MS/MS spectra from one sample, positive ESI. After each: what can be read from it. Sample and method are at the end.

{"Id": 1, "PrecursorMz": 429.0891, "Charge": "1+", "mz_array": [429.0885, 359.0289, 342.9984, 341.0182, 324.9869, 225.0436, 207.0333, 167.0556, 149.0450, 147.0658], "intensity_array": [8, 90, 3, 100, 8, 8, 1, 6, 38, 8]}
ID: Reads as siloxane background ion. Retention 992 s.

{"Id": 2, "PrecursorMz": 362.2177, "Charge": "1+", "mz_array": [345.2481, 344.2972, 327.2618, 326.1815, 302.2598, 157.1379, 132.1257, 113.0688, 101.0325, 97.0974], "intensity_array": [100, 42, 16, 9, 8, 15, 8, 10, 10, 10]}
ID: The ion is C17H32NO7+. This scan alone may not settle the call. Retention 990 s.

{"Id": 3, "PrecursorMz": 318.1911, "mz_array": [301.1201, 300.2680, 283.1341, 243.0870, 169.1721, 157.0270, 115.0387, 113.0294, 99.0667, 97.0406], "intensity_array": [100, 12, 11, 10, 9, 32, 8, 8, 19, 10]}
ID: The ion is C15H28NO6+. This scan alone may not settle the call. Retention 1001 s.

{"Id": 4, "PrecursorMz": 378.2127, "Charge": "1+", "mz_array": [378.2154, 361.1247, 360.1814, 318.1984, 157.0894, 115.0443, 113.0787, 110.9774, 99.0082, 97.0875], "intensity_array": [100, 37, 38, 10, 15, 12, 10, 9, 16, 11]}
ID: Fragments with one fitting formula: 99.0082 C4H3O3+. Retention 998 s.

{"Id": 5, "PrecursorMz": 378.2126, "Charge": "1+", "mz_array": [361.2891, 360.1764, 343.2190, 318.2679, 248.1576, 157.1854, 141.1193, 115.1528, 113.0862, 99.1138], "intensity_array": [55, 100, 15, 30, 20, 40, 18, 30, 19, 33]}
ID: Ion formula probably C17H32NO8+. This scan alone may not settle the call. Retention 979 s.

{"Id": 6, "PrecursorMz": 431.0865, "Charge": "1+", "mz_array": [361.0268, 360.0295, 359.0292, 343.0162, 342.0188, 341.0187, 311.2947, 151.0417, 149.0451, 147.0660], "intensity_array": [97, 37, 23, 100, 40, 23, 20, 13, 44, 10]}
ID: Reads as metal adduct ion. Retention 985 s.

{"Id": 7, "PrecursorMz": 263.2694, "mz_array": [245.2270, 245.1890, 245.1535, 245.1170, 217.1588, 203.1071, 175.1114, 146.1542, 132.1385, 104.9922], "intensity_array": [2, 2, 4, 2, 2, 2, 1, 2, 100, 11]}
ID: Ion formula probably C14H35N2O2+. Retention 1019 s.
Annotated peaks: 132.1385 C7H18NO+

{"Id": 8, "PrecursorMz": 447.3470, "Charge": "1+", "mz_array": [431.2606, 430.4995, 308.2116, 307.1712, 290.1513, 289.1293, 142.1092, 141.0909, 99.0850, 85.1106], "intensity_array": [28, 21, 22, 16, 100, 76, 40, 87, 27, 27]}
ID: Ion formula probably C28H47O4+. Much of the strong signal is not assigned to this ion. Retention 963 s.

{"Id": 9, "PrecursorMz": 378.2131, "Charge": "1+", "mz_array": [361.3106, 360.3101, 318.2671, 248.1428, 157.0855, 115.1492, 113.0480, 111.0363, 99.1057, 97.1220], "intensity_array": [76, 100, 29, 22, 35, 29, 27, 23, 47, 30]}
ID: No confident match or formula. Retention 988 s.

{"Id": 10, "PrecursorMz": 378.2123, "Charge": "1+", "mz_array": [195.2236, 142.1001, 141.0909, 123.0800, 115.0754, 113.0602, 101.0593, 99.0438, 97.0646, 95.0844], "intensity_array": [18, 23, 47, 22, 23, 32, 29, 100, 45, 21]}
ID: Ion formula probably C17H32NO8+. This scan alone may not settle the call. Retention 970 s.
Annotated peaks: 97.0646 C6H9O+ | 99.0438 C5H7O2+ | 101.0593 C5H9O2+ | 113.0602 C6H9O2+ | 115.0754 C6H11O2+ | 123.0800 C8H11O+ | 141.0909 C8H13O2+

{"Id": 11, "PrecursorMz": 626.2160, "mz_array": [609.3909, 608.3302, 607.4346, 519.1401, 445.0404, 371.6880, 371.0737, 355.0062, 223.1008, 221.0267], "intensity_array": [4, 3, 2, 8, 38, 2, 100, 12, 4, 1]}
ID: Reads as siloxane background ion. This scan alone may not settle the call. Retention 984 s.

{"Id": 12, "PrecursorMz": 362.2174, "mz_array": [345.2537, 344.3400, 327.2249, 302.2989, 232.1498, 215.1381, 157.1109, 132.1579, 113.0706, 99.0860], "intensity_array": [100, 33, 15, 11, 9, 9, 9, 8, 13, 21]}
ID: The ion is C17H32NO7+. This scan alone may not settle the call. Retention 964 s.

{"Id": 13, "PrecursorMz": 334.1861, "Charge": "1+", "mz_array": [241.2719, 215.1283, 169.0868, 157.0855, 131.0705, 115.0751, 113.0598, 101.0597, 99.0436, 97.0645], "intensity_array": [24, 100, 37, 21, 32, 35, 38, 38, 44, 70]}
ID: Ion formula probably C15H28NO7+. The call may need more than this one scan. Retention 1017 s.
Annotated peaks: 97.0645 C6H9O+ | 99.0436 C5H7O2+ | 101.0597 C5H9O2+ | 113.0598 C6H9O2+ | 115.0751 C6H11O2+ | 131.0705 C6H11O3+ | 157.0855 C8H13O3+ | 169.0868 C9H13O3+ | 215.1283 C11H19O4+

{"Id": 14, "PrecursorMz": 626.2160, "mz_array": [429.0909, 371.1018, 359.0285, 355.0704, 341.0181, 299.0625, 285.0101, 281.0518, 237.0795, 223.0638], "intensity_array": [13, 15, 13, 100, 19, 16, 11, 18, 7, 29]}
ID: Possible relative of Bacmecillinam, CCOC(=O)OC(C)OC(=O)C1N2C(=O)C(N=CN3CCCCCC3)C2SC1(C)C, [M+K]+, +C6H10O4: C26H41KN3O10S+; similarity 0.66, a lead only. Retention 983 s.

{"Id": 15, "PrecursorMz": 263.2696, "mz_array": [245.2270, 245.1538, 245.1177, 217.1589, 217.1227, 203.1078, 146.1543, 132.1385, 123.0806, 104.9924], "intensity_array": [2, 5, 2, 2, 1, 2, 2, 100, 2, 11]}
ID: Ion formula probably C14H35N2O2+. Retention 995 s.
Annotated peaks: 132.1385 C7H18NO+

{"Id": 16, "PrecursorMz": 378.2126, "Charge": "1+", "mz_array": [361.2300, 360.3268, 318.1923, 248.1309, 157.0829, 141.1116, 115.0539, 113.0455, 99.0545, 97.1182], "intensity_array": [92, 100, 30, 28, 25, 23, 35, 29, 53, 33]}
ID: Losses from the precursor: C2H4O2 to 318.1923. Fragments with one fitting formula: 115.0539 C9H7+. Retention 1008 s.

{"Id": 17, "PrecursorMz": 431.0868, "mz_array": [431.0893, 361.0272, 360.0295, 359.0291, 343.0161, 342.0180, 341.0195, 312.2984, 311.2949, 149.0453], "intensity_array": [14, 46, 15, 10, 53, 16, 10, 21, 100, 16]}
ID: Reads as metal adduct ion. Retention 996 s.

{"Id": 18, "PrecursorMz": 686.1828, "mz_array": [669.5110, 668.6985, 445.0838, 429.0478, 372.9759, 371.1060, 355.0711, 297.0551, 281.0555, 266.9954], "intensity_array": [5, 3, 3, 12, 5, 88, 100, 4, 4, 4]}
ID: Reads as siloxane background ion. Retention 962 s.

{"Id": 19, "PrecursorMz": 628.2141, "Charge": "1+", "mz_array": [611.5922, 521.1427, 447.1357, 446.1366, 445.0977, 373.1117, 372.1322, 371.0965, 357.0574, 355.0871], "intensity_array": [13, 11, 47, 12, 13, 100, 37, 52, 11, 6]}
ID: Reads as siloxane background ion. This scan alone may not settle the call. Retention 978 s.

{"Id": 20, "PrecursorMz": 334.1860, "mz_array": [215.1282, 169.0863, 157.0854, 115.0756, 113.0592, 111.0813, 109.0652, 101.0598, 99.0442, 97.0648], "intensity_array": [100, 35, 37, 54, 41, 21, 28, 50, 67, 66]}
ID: Ion formula probably C15H28NO7+. The call may need more than this one scan. Retention 999 s.
Annotated peaks: 97.0648 C6H9O+ | 99.0442 C5H7O2+ | 101.0598 C5H9O2+ | 109.0652 C7H9O+ | 111.0813 C7H11O+ | 113.0592 C6H9O2+ | 115.0756 C6H11O2+ | 157.0854 C8H13O3+ | 169.0863 C9H13O3+ | 215.1282 C11H19O4+

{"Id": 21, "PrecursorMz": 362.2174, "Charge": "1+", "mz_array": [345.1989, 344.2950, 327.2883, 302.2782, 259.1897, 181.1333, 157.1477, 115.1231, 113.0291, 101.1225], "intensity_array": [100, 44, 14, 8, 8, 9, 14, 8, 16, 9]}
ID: The ion is C17H32NO7+. This scan alone may not settle the call. Retention 1013 s.

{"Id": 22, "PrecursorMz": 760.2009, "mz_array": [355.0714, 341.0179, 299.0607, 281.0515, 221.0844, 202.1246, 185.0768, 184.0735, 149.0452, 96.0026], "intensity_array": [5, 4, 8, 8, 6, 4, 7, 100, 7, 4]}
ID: Reads as siloxane background ion. This scan alone may not settle the call. Retention 1003 s.

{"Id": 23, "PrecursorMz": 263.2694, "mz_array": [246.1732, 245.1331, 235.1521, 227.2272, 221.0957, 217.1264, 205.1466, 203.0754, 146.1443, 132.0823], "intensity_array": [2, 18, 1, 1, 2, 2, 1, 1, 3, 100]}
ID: Ion formula probably C14H35N2O2+. This scan alone may not settle the call. Much of the strong signal is not assigned to this ion. Retention 1020 s.

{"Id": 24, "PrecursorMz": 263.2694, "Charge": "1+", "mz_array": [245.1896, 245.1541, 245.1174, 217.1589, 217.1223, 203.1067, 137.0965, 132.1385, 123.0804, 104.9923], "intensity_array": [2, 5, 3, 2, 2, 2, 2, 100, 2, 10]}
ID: Ion formula probably C14H35N2O2+. Retention 1010 s.
Annotated peaks: 132.1385 C7H18NO+

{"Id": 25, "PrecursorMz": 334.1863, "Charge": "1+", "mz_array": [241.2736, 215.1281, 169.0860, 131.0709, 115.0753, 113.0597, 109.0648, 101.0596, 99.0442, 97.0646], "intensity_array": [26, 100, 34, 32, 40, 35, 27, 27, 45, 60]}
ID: Ion formula probably C15H28NO7+. The call may need more than this one scan. Retention 967 s.
Annotated peaks: 97.0646 C6H9O+ | 99.0442 C5H7O2+ | 101.0596 C5H9O2+ | 109.0648 C7H9O+ | 113.0597 C6H9O2+ | 115.0753 C6H11O2+ | 131.0709 C6H11O3+ | 169.0860 C9H13O3+ | 215.1281 C11H19O4+

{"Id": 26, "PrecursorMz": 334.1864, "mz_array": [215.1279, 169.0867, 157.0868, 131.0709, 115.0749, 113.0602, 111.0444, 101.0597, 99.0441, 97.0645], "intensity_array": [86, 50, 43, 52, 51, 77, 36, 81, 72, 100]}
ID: Ion formula probably C15H28NO7+. The call may need more than this one scan. Retention 988 s.
Annotated peaks: 97.0645 C6H9O+ | 99.0441 C5H7O2+ | 101.0597 C5H9O2+ | 111.0444 C6H7O2+ | 113.0602 C6H9O2+ | 115.0749 C6H11O2+ | 131.0709 C6H11O3+ | 157.0868 C8H13O3+ | 169.0867 C9H13O3+ | 215.1279 C11H19O4+

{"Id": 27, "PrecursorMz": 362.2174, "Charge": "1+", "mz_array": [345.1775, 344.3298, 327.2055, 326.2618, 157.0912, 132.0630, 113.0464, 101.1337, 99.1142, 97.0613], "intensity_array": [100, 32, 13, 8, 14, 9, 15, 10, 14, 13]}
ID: The ion is C17H32NO7+. This scan alone may not settle the call. Retention 1022 s.

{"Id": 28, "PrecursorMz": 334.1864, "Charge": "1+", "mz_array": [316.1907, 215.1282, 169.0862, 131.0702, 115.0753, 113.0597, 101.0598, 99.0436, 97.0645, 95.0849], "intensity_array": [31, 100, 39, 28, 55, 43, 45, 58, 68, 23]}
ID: Ion formula probably C15H28NO7+. The call may need more than this one scan. Retention 1009 s.
Annotated peaks: 95.0849 C7H11+ | 97.0645 C6H9O+ | 99.0436 C5H7O2+ | 101.0598 C5H9O2+ | 113.0597 C6H9O2+ | 115.0753 C6H11O2+ | 131.0702 C6H11O3+ | 169.0862 C9H13O3+ | 215.1282 C11H19O4+

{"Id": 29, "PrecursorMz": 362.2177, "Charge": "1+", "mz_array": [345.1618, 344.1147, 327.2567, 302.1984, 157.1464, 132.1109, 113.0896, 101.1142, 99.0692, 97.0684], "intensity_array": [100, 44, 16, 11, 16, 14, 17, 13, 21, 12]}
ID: The ion is C17H32NO7+. This scan alone may not settle the call. Retention 981 s.

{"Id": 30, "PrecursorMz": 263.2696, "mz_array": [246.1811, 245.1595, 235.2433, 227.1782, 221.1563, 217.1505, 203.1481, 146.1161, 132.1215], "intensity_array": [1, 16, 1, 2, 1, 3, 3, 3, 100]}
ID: Ion formula probably C14H35N2O2+. This scan alone may not settle the call. Much of the strong signal is not assigned to this ion. Retention 996 s.

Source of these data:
MS platform: LTQ Velos ETD
Study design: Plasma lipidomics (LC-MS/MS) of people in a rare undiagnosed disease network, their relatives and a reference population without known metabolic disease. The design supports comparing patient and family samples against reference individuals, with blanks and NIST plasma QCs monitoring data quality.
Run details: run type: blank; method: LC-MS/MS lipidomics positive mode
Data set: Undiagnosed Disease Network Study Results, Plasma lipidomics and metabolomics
